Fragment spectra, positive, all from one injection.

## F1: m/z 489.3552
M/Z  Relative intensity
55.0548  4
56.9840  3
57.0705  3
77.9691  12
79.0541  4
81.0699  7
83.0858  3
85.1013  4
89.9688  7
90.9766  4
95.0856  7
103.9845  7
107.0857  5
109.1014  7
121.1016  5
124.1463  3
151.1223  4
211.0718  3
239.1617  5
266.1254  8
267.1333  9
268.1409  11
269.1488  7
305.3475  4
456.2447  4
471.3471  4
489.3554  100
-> The ion is C28H50NaO5+. Another ion of the same compound would help confirm this. Observed at 6.6 min.

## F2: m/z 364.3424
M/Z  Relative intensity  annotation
89.0598  76
133.0862  12
151.0967  100  C6H15O4+
152.1000  7
-> [M+NH4]+ of C20H42O4; a weak lead is 2-[2-(2-tetradecoxyethoxy)ethoxy]ethanol, CCCCCCCCCCCCCCOCCOCCOCCO or something close to it. Confidence 0.59. Observed at 6.6 min.
Possible structures for C20H42O4 [M+NH4]+ (probability): 0.59 2-[2-(2-tetradecoxyethoxy)ethoxy]ethanol, CCCCCCCCCCCCCCOCCOCCOCCO; 0.41 other

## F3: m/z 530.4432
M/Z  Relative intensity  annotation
55.0548  21  C4H7+
57.0704  32  C4H9+
67.0546  17  C5H7+
69.0702  48  C5H9+
71.0860  27  C5H11+
81.0701  53  C6H9+
83.0857  63  C6H11+
95.0856  50  C7H11+
97.1013  71  C7H13+
105.0701  10  C8H9+
107.0858  24  C8H11+
109.1013  39  C8H13+
111.1170  33  C8H15+
119.0858  33  C9H11+
121.1015  12  C9H13+
123.1172  20  C9H15+
133.1016  19  C10H13+
135.1175  14  C10H15+
137.1329  14  C10H17+
147.1173  15  C11H15+
149.1329  14  C11H17+
151.1120  19  C10H15O+
155.1067  12  C9H15O2+
155.1432  15  C10H19O+
161.1329  23  C12H17+
163.1481  10  C12H19+
165.1278  16  C11H17O+
179.1434  11  C12H19O+
193.1593  10  C13H21O+
245.2262  40  C18H29+
263.2367  59  C18H31O+
264.2406  11
281.2473  79  C18H33O2+
282.2508  13
299.2581  100  C18H35O3+
300.2620  17
-> Likely formula C30H56O6 ([M+NH4]+, ion C30H60NO6+). This scan alone may not settle the call. Confidence 0.83. Observed at 6.6 min.

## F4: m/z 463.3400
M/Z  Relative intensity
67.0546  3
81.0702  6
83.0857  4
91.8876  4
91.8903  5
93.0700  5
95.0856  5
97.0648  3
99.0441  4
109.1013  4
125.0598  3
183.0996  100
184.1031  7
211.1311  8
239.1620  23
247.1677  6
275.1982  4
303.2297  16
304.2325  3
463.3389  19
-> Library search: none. Formula candidates: C26H48NaO5+ (84% of fragment height). Low-mass fragments fit 95.0856 C7H11+, 81.0702 C6H9+. Observed at 6.6 min.

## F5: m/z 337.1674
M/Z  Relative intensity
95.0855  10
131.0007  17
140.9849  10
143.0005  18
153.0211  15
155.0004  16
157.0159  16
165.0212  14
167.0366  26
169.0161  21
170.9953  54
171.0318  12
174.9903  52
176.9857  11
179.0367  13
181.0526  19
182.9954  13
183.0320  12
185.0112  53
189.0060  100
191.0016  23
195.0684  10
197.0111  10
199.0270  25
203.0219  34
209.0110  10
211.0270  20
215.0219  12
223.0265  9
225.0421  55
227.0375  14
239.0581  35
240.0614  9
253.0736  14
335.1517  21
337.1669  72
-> Likely metal adduct ion. Confidence 0.88. Observed at 6.6 min.

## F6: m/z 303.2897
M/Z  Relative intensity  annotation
50.9855  3
57.0704  57  C4H9+
59.0496  9  C3H7O+
71.0858  43  C5H11+
81.0700  4
85.1013  33  C6H13+
90.9767  100
101.0598  5  C5H9O2+
109.0886  4
113.1093  4
139.1119  5  C9H15O+
197.2248  5
200.2463  4
209.0895  4
245.1423  4
248.0951  4
265.0128  4
295.2418  4
-> The ion is C18H39O3+. Confidence 0.99. Observed at 6.7 min.

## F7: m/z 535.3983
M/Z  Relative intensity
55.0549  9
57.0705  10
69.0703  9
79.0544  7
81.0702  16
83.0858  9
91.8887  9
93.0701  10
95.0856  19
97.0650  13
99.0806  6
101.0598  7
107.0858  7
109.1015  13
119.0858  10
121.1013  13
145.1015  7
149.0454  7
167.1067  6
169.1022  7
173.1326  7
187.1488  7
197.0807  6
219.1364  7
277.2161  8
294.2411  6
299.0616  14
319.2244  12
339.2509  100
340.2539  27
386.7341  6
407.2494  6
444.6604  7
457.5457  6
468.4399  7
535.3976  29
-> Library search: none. Formula: undetermined. Low-mass fragments fit 173.1326 C13H17+, 145.1015 C11H13+, 121.1013 C9H13+, 119.0858 C9H11+, 109.1015 C8H13+, 107.0858 C8H11+, 101.0598 C5H9O2+, 99.0806 C6H11O+, 97.0650 C6H9O+, 95.0856 C7H11+, 93.0701 C7H9+, 83.0858 C6H11+, 81.0702 C6H9+, 79.0544 C6H7+, 69.0703 C5H9+. Observed at 6.6 min.

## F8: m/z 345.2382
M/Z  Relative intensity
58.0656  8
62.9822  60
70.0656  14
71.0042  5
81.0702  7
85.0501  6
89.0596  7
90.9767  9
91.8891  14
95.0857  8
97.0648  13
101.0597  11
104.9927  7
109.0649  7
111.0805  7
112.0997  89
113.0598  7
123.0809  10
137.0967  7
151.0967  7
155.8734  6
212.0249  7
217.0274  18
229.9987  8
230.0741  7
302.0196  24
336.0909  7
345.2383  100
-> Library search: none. Formula: undetermined. Low-mass fragments fit 151.0967 C6H15O4+, 137.0967 C9H13O+, 123.0809 C8H11O+, 113.0598 C6H9O2+, 111.0805 C7H11O+, 109.0649 C7H9O+, 101.0597 C5H9O2+, 97.0648 C6H9O+, 95.0857 C7H11+, 89.0596 C4H9O2+, 81.0702 C6H9+, 70.0656 C4H8N+, 58.0656 C3H8N+. Possible markers: 70.0656 (proline immonium). Observed at 6.6 min.

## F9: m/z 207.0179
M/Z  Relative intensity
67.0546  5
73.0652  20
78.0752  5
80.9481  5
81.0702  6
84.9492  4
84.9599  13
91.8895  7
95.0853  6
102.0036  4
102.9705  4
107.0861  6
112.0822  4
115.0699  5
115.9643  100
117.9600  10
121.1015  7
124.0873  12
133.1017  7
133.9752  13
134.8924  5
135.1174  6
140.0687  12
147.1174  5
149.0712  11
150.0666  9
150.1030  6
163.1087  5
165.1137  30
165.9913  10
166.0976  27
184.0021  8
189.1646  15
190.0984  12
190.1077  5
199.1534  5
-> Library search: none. Formula: undetermined. Observed at 6.6 min.

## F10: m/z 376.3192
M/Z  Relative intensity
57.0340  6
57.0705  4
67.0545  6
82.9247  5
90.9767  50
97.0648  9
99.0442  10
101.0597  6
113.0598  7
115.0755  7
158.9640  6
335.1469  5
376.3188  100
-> The ion is C22H43NNaO2+. Another ion of the same compound would help confirm this. Observed at 6.7 min.

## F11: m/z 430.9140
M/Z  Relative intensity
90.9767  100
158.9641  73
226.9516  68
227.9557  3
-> Probably not a sample metabolite as such: salt cluster ion, C6H6O12Na7+. Confidence 0.84. Observed at 6.7 min.

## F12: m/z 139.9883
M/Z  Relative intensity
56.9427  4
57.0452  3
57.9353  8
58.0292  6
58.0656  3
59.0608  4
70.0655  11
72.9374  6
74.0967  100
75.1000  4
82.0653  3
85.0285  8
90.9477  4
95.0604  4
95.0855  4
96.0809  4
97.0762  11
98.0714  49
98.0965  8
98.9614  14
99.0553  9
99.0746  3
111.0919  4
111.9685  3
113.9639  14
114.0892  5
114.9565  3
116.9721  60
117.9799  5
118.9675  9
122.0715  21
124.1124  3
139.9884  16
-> Likely inorganic or metal-containing ion. This scan alone may not settle the call. Confidence 0.78. Observed at 6.7 min.

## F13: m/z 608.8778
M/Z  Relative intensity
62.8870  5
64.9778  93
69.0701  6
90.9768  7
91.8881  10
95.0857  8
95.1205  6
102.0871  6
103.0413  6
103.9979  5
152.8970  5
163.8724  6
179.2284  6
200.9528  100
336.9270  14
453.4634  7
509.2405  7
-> Likely inorganic or metal-containing ion. Confidence 0.80. Observed at 6.7 min.

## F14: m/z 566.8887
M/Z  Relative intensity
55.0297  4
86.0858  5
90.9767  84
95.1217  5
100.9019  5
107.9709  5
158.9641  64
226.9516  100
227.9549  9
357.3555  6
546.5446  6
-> Likely inorganic or metal-containing ion. Confidence 0.80. Observed at 6.7 min.

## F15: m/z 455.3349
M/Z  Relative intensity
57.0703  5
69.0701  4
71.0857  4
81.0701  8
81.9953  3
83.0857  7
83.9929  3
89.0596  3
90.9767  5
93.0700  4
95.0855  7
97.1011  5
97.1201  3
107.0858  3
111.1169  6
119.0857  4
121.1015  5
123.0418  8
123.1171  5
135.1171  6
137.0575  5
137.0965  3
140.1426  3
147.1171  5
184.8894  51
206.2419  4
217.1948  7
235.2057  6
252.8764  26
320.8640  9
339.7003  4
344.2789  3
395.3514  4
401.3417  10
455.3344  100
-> Ion formula probably C24H48NaO6+. This scan alone may not settle the call. Observed at 6.7 min.

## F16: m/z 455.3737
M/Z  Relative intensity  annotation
55.0547  9  C4H7+
57.0704  24  C4H9+
67.0545  20  C5H7+
69.0703  21  C5H9+
71.0859  22  C5H11+
75.9225  8
81.0701  39  C6H9+
83.0178  8
83.0858  18  C6H11+
85.1012  8  C6H13+
91.8883  17
95.0856  48  C7H11+
97.1012  33  C7H13+
109.1013  20  C8H13+
111.1170  15  C8H15+
119.0857  10  C9H11+
121.1015  13  C9H13+
123.0420  24
123.1169  11  C9H15+
137.0579  8
147.1171  14  C11H15+
152.8243  9
168.0883  9
184.8891  100
208.0830  10
252.8767  65
313.0421  11
320.8637  21
355.1776  9
377.3416  41  C25H45O2+ (loss of C2H6O3)
378.3459  17
395.3520  26  C25H47O3+ (loss of C2H4O2)
397.0674  10
401.3416  27  C27H45O2+ (loss of 3 H2O)
-> Ion formula probably C27H51O5+. The call may need more than this one scan. Confidence 0.63. Observed at 6.7 min.

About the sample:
Organism: Homo sapiens
Acquired on: Q Exactive
Study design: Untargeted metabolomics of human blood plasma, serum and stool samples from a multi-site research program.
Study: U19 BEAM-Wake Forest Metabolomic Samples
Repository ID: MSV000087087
